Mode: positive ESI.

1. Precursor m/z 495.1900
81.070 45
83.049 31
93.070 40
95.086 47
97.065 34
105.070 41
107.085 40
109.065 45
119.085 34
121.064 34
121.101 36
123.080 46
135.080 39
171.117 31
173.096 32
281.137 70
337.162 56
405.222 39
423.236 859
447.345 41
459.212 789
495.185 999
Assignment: Small ions: 123.080 C8H11O+, 109.065 C7H9O+, 95.086 C7H11+, 81.070 C6H9+. Retention 8.1 min.

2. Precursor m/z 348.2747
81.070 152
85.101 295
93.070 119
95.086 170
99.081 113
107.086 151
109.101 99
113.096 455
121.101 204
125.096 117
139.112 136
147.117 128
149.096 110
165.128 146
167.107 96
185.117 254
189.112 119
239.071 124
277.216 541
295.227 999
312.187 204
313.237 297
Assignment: A weak lead: FA 18:1;O3, C18H34O5, [M+NH4]+. Retention 8.3 min.
Annotated peaks: 81.070 C6H9+ | 85.101 C6H13+ | 93.070 C7H9+ | 95.086 C7H11+ | 99.081 C6H11O+ | 107.086 C8H11+ | 109.101 C8H13+ | 113.096 C7H13O+ | 121.101 C9H13+ | 125.096 C8H13O+ | 139.112 C9H15O+ | 147.117 C11H15+ | 149.096 C10H13O+ | 165.128 C11H17O+ | 167.107 C10H15O2+ | 185.117 C10H17O3+ | 189.112 C9H17O4+ | 277.216 C18H29O2+ (loss of H9NO3) | 295.227 C18H31O3+ (loss of 2 H2O + NH3) | 313.237 C18H33O4+ (loss of H2O + NH3)

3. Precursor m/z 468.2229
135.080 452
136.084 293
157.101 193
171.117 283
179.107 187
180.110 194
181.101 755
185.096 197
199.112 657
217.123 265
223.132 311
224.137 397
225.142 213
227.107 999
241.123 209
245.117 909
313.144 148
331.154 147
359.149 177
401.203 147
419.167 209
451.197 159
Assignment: Likely formula C23H30O9 ([M+NH4]+, ion C23H34NO9+). This scan alone may not settle the call. Retention 8.4 min.
Annotated peaks: 135.080 C9H11O+ | 157.101 C12H13+ | 171.117 C13H15+ | 179.107 C11H15O2+ | 181.101 C14H13+ | 185.096 C13H13O+ | 199.112 C14H15O+ | 217.123 C14H17O2+ | 223.132 C13H19O3+ | 227.107 C15H15O2+ | 241.123 C16H17O2+ | 245.117 C15H17O3+ | 331.154 C19H23O5+ | 359.149 C20H23O6+ | 401.203 C19H31NO8+• | 451.197 C23H31O9+ (loss of NH3)

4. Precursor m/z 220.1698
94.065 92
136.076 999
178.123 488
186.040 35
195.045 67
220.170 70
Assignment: Likely N-[2,6-di(propan-2-yl)phenyl]acetamide, CC(=O)Nc1c(C(C)C)cccc1C(C)C (C14H21NO, [M+H]+). Retention 8.4 min.
Possible structures for C14H21NO [M+H]+ (probability): N-[2,6-di(propan-2-yl)phenyl]acetamide, CC(=O)Nc1c(C(C)C)cccc1C(C)C (77%) | other (23%)
Annotated peaks: 94.065 C6H8N+ | 136.076 C8H10NO+ (loss of C6H12) | 178.123 C11H16NO+ (loss of C3H6) | 220.170 precursor

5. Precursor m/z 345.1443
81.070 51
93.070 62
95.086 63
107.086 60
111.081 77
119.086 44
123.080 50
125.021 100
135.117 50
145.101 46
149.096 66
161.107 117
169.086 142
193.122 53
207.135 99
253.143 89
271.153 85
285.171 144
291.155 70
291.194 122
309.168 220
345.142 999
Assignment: Neutral losses: HCl to 309.168. Small ions: 169.086 C9H13O3+, 161.107 C10H13N2+, 149.096 C10H13O+, 145.101 C11H13+, 135.117 C10H15+, 123.080 C8H11O+, 119.086 C9H11+, 111.081 C7H11O+, 107.086 C8H11+, 95.086 C7H11+, 93.070 C7H9+, 81.070 C6H9+. Retention 8.6 min.

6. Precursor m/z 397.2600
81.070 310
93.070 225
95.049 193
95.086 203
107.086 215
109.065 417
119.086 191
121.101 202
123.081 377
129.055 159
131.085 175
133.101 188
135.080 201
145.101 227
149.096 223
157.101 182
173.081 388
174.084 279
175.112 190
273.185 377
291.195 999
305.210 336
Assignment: Ranked ion formulas (unconfirmed): C22H37O6+, score 0.16. Small ions: 173.081 C8H13O4+, 157.101 C12H13+, 149.096 C10H13O+, 145.101 C11H13+, 135.080 C9H11O+, 133.101 C10H13+, 131.085 C10H11+, 129.055 C6H9O3+, 123.081 C8H11O+, 121.101 C9H13+, 119.086 C9H11+, 109.065 C7H9O+, 107.086 C8H11+, 95.086 C7H11+, 95.049 C6H7O+, 93.070 C7H9+, 81.070 C6H9+. Retention 8.7 min.

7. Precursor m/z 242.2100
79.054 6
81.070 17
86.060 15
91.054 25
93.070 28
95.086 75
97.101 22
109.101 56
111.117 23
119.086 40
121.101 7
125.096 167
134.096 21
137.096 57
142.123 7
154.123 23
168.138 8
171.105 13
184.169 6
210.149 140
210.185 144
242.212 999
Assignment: Small ions: 154.123 C9H16NO+, 125.096 C8H13O+, 111.117 C8H15+, 109.101 C8H13+, 97.101 C7H13+, 95.086 C7H11+, 86.060 C4H8NO+, 81.070 C6H9+. Retention 8.7 min.

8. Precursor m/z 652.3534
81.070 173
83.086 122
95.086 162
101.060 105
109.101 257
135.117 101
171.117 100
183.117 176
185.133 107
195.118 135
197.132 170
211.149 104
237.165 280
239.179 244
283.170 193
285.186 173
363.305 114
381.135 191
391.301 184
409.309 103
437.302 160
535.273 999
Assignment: Likely formula C30H50O14 ([M+NH4]+, ion C30H54NO14+). This scan alone may not settle the call. Retention 8.9 min.
Annotated peaks: 81.070 C6H9+ | 83.086 C6H11+ | 95.086 C7H11+ | 101.060 C5H9O2+ | 109.101 C8H13+ | 135.117 C10H15+ | 171.117 C13H15+ | 183.117 C14H15+ | 185.133 C14H17+ | 195.118 C15H15+ | 197.132 C15H17+ | 211.149 C16H19+ | 237.165 C18H21+ | 239.179 C18H23+ | 283.170 C19H23O2+ | 285.186 C19H25O2+ | 363.305 C27H39+ | 391.301 C28H39O+ | 409.309 C28H41O2+

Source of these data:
Source given for the study: environmental samples
Mass spectrometer: Q Exactive
This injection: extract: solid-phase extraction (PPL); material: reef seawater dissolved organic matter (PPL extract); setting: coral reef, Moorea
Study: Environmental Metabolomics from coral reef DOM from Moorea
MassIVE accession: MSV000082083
